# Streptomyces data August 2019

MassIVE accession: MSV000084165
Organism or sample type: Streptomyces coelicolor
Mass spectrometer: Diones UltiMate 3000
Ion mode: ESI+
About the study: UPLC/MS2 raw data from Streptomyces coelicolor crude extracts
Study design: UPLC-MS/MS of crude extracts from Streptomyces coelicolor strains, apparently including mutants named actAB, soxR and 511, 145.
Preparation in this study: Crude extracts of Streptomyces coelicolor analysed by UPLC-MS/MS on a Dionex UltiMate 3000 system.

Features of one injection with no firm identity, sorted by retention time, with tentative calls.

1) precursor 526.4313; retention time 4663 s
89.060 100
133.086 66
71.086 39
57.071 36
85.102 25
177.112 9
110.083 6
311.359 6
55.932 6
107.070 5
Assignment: Tentatively CCCCCCCCCCCCCOCCOCCOCCOCCOCCOCCOCCO or a related isomer (C27H56O8, [M+NH4]+). Likely class: Organooxygen compounds. (p = 0.69).
Candidates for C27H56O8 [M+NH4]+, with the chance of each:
CCCCCCCCCCCCCOCCOCCOCCOCCOCCOCCOCCO: 69%
CC(C)CCCCCCCCCCOCCOCCOCCOCCOCCOCCOCCO: 4%
other: 27%
Assigned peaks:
m/z 57.071 C4H9+
m/z 71.086 C5H11+
m/z 85.102 C6H13+
m/z 107.070 C4H11O3+

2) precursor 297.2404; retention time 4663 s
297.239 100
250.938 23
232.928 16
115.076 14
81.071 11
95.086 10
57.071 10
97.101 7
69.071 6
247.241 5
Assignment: C16H34NaO3+; most likely C16H34O3 as [M+Na]+. No structure assigned. Likely class: Organooxygen compounds. This ion alone may not settle the call. (p = 0.92).
Assigned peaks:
m/z 57.071 C4H9+
m/z 69.071 C5H9+
m/z 81.071 C6H9+
m/z 95.086 C7H11+
m/z 97.101 C7H13+
m/z 115.076 C6H11O2+
m/z 297.239 C16H34NaO3+ precursor

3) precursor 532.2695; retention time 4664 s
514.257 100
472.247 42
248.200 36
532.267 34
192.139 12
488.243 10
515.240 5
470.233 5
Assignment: Ion formula probably C32H38NO6+. This ion alone may not settle the call. (p = 0.63).
Assigned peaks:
m/z 192.139 C12H18NO+
m/z 248.200 C16H26NO+
m/z 470.233 C30H32NO4+ loss of C2H6O2
m/z 472.247 C30H34NO4+ loss of C2H4O2
m/z 488.243 C30H34NO5+ loss of C2H4O
m/z 514.257 C32H36NO5+ loss of H2O
m/z 515.240 C32H35O6+ loss of NH3
m/z 532.267 C32H38NO6+ precursor
